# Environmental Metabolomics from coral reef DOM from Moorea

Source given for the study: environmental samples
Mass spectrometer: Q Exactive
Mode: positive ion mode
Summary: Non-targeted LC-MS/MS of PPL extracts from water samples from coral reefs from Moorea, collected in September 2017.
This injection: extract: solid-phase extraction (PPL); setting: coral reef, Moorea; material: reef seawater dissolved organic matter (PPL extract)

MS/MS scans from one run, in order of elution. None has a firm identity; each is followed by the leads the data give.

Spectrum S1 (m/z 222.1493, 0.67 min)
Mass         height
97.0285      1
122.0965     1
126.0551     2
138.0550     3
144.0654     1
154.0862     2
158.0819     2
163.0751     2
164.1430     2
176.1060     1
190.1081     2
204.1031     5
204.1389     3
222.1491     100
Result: Low-mass fragments fit 164.1430 C11H18N+, 154.0862 C8H12NO2+, 138.0550 C7H8NO2+, 126.0551 C6H8NO2+, 122.0965 C8H12N+, 97.0285 C5H5O2+.

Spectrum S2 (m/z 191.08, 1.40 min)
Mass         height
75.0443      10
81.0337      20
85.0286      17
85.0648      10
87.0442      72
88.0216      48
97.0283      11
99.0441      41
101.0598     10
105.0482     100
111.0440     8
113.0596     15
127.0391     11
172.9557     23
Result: Low-mass fragments fit 113.0596 C6H9O2+, 111.0440 C6H7O2+, 101.0598 C5H9O2+, 99.0441 C5H7O2+, 97.0283 C5H5O2+, 87.0442 C4H7O2+, 85.0648 C5H9O+, 85.0286 C4H5O2+, 81.0337 C5H5O+, 75.0443 C3H7O2+.

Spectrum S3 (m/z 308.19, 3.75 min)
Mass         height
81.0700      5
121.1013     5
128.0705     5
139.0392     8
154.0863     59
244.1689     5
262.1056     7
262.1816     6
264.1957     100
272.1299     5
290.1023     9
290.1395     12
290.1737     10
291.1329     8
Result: Low-mass fragments fit 121.1013 C9H13+, 81.0700 C6H9+.

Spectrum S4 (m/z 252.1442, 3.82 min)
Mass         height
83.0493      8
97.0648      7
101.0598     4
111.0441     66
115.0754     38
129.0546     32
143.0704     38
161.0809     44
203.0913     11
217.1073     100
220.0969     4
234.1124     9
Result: Low-mass fragments fit 161.0809 C7H13O4+, 115.0754 C6H11O2+.

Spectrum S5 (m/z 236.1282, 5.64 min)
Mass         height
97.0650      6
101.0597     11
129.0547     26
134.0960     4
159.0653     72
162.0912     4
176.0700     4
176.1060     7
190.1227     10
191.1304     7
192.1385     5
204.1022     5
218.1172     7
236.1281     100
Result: Low-mass fragments fit 134.0960 C9H12N+, 129.0547 C6H9O3+, 101.0597 C5H9O2+, 97.0650 C6H9O+.

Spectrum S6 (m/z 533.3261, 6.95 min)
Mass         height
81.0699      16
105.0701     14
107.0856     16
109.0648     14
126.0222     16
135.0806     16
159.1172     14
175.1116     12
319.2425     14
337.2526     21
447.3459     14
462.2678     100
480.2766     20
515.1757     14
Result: Low-mass fragments fit 159.1172 C12H15+, 135.0806 C9H11O+, 109.0648 C7H9O+, 107.0856 C8H11+, 105.0701 C8H9+, 81.0699 C6H9+. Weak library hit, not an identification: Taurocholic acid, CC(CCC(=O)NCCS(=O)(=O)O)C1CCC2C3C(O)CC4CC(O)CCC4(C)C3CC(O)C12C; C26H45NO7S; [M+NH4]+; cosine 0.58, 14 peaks.

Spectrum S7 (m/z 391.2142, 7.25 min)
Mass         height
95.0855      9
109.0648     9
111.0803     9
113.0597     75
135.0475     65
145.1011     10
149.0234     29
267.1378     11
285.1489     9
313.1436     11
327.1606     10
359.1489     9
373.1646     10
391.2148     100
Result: Low-mass fragments fit 145.1011 C11H13+, 113.0597 C6H9O2+, 111.0803 C7H11O+, 109.0648 C7H9O+, 95.0855 C7H11+.

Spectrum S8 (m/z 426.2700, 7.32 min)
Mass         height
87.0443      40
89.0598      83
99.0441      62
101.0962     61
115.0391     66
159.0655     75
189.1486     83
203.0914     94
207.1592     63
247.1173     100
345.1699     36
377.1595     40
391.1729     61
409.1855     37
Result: Low-mass fragments fit 159.0655 C7H11O4+, 115.0391 C5H7O3+, 101.0962 C6H13O+, 99.0441 C5H7O2+, 89.0598 C4H9O2+, 87.0443 C4H7O2+. Often a marker: 89.0598 (polyethylene glycol unit); isomers are possible.

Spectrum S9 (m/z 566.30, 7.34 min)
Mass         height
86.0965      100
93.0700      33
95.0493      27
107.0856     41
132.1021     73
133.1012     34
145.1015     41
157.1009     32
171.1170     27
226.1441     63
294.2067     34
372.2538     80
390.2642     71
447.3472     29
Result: Low-mass fragments fit 171.1170 C13H15+, 157.1009 C12H13+, 145.1015 C11H13+, 133.1012 C10H13+, 132.1021 C6H14NO2+, 107.0856 C8H11+, 95.0493 C6H7O+, 93.0700 C7H9+, 86.0965 C5H12N+. Often a marker: 86.0965 (leucine or isoleucine immonium); isomers are possible.

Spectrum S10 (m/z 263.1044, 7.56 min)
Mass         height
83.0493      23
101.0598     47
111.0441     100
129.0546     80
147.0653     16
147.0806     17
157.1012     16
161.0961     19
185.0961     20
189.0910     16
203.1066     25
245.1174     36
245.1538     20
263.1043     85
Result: Low-mass fragments fit 157.1012 C12H13+, 147.0653 C6H11O4+, 129.0546 C6H9O3+, 111.0441 C6H7O2+, 101.0598 C5H9O2+, 83.0493 C5H7O+.

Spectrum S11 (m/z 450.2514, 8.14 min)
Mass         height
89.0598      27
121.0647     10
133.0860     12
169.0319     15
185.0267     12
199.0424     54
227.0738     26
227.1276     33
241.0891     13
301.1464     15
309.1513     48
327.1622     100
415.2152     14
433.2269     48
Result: Low-mass fragments fit 133.0860 C6H13O3+, 121.0647 C8H9O+, 89.0598 C4H9O2+. Often a marker: 89.0598 (polyethylene glycol unit); isomers are possible.

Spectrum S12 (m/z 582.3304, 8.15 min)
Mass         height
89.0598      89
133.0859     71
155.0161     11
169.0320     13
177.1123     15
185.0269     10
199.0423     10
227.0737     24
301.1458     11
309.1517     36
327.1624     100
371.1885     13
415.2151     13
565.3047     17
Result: Low-mass fragments fit 133.0859 C6H13O3+, 89.0598 C4H9O2+. Often a marker: 133.0859 (polyethylene glycol unit), 89.0598 (polyethylene glycol unit); isomers are possible.

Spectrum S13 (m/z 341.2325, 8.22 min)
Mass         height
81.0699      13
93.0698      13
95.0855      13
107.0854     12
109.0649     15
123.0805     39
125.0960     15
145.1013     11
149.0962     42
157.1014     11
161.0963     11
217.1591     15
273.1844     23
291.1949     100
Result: Low-mass fragments fit 149.0962 C10H13O+, 125.0960 C8H13O+, 123.0805 C8H11O+, 109.0649 C7H9O+, 107.0854 C8H11+, 95.0855 C7H11+, 93.0698 C7H9+, 81.0699 C6H9+.

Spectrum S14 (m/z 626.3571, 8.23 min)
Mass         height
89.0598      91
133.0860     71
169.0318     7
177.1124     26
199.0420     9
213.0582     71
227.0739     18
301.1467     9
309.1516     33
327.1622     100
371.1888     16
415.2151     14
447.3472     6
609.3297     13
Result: Low-mass fragments fit 133.0860 C6H13O3+, 89.0598 C4H9O2+. Often a marker: 133.0860 (polyethylene glycol unit), 89.0598 (polyethylene glycol unit); isomers are possible.

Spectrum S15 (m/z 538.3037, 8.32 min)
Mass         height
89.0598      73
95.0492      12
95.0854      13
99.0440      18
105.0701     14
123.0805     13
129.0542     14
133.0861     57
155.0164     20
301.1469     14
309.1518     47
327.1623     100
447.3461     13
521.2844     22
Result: Low-mass fragments fit 133.0861 C6H13O3+, 123.0805 C8H11O+, 105.0701 C8H9+, 99.0440 C5H7O2+, 95.0854 C7H11+, 95.0492 C6H7O+, 89.0598 C4H9O2+. Often a marker: 133.0861 (polyethylene glycol unit), 89.0598 (polyethylene glycol unit); isomers are possible.

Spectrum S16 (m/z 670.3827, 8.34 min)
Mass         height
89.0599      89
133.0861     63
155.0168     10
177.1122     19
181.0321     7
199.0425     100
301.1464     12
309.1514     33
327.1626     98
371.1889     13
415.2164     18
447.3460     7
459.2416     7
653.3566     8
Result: Low-mass fragments fit 133.0861 C6H13O3+, 89.0599 C4H9O2+. Often a marker: 133.0861 (polyethylene glycol unit), 89.0599 (polyethylene glycol unit); isomers are possible.

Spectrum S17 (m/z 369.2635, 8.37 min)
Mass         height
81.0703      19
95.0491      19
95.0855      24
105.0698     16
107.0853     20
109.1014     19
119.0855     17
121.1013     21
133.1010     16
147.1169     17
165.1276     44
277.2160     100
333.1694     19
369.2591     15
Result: Low-mass fragments fit 165.1276 C11H17O+, 147.1169 C11H15+, 133.1010 C10H13+, 121.1013 C9H13+, 119.0855 C9H11+, 109.1014 C8H13+, 107.0853 C8H11+, 105.0698 C8H9+, 95.0855 C7H11+, 95.0491 C6H7O+, 81.0703 C6H9+.

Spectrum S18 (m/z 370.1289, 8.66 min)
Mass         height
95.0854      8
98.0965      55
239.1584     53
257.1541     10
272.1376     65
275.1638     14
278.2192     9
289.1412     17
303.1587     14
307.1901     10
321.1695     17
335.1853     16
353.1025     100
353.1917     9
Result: Low-mass fragments fit 98.0965 C6H12N+, 95.0854 C7H11+.

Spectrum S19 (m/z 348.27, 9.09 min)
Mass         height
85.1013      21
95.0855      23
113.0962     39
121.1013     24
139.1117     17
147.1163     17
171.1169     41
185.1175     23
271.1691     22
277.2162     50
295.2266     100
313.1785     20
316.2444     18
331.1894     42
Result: Low-mass fragments fit 171.1169 C13H15+, 147.1163 C11H15+, 139.1117 C9H15O+, 121.1013 C9H13+, 113.0962 C7H13O+, 95.0855 C7H11+, 85.1013 C6H13+.

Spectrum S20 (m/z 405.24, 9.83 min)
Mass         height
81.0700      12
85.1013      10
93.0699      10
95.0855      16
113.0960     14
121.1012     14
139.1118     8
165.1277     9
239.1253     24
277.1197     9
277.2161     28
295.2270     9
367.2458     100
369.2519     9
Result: Low-mass fragments fit 165.1277 C11H17O+, 139.1118 C9H15O+, 121.1012 C9H13+, 113.0960 C7H13O+, 95.0855 C7H11+, 93.0699 C7H9+, 85.1013 C6H13+, 81.0700 C6H9+.

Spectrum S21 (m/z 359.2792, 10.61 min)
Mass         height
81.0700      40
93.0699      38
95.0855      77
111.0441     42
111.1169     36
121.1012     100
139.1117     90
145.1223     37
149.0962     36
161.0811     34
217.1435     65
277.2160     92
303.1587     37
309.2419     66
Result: Low-mass fragments fit 161.0811 C7H13O4+, 149.0962 C10H13O+, 145.1223 C8H17O2+, 139.1117 C9H15O+, 121.1012 C9H13+, 111.1169 C8H15+, 111.0441 C6H7O2+, 95.0855 C7H11+, 93.0699 C7H9+, 81.0700 C6H9+.

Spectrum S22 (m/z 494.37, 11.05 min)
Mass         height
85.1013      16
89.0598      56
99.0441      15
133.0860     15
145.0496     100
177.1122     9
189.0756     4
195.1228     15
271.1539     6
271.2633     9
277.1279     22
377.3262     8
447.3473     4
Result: Low-mass fragments fit 145.0496 C6H9O4+, 133.0860 C6H13O3+, 99.0441 C5H7O2+, 89.0598 C4H9O2+, 85.1013 C6H13+. Often a marker: 89.0598 (polyethylene glycol unit); isomers are possible.

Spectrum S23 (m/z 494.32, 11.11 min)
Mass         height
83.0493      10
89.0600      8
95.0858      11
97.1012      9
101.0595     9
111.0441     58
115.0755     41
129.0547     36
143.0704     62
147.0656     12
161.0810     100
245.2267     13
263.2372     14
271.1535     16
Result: Low-mass fragments fit 161.0810 C7H13O4+, 147.0656 C6H11O4+, 143.0704 C7H11O3+, 129.0547 C6H9O3+, 115.0755 C6H11O2+, 111.0441 C6H7O2+, 101.0595 C5H9O2+, 97.1012 C7H13+, 95.0858 C7H11+, 89.0600 C4H9O2+, 83.0493 C5H7O+.

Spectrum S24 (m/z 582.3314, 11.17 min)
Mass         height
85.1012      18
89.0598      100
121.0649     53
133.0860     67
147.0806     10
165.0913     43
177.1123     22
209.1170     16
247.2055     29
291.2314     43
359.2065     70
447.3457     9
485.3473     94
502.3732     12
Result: Low-mass fragments fit 165.0913 C10H13O2+, 133.0860 C6H13O3+, 121.0649 C8H9O+, 89.0598 C4H9O2+, 85.1012 C6H13+. Often a marker: 133.0860 (polyethylene glycol unit), 89.0598 (polyethylene glycol unit); isomers are possible.

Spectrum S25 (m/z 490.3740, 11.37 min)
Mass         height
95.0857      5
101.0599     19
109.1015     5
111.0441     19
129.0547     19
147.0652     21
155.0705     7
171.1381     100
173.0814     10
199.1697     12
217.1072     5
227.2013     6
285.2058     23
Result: Low-mass fragments fit 171.1381 C10H19O2+, 155.0705 C8H11O3+, 147.0652 C6H11O4+, 129.0547 C6H9O3+, 111.0441 C6H7O2+, 101.0599 C5H9O2+, 95.0857 C7H11+.

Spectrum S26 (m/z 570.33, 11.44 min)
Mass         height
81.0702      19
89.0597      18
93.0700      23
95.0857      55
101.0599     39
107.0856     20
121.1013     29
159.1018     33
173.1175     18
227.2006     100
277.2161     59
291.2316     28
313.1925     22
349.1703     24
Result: Low-mass fragments fit 173.1175 C9H17O3+, 159.1018 C8H15O3+, 121.1013 C9H13+, 107.0856 C8H11+, 101.0599 C5H9O2+, 95.0857 C7H11+, 93.0700 C7H9+, 89.0597 C4H9O2+, 81.0702 C6H9+. Often a marker: 89.0597 (polyethylene glycol unit); isomers are possible.

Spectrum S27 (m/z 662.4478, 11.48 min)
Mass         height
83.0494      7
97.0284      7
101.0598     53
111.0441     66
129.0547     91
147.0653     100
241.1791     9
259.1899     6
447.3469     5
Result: Low-mass fragments fit 147.0653 C6H11O4+, 129.0547 C6H9O3+, 111.0441 C6H7O2+, 101.0598 C5H9O2+, 97.0284 C5H5O2+, 83.0494 C5H7O+.

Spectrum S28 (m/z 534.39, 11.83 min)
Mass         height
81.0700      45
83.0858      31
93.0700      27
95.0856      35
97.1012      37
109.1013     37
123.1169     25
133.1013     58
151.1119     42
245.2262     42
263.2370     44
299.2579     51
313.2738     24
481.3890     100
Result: Low-mass fragments fit 151.1119 C10H15O+, 133.1013 C10H13+, 123.1169 C9H15+, 109.1013 C8H13+, 97.1012 C7H13+, 95.0856 C7H11+, 93.0700 C7H9+, 83.0858 C6H11+, 81.0700 C6H9+.

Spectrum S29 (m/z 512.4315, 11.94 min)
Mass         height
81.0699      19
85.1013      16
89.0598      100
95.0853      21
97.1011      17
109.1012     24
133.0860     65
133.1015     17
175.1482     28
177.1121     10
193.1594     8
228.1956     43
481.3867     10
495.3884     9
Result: Low-mass fragments fit 133.1015 C10H13+, 133.0860 C6H13O3+, 109.1012 C8H13+, 97.1011 C7H13+, 95.0853 C7H11+, 89.0598 C4H9O2+, 85.1013 C6H13+, 81.0699 C6H9+. Often a marker: 133.0860 (polyethylene glycol unit), 89.0598 (polyethylene glycol unit); isomers are possible.
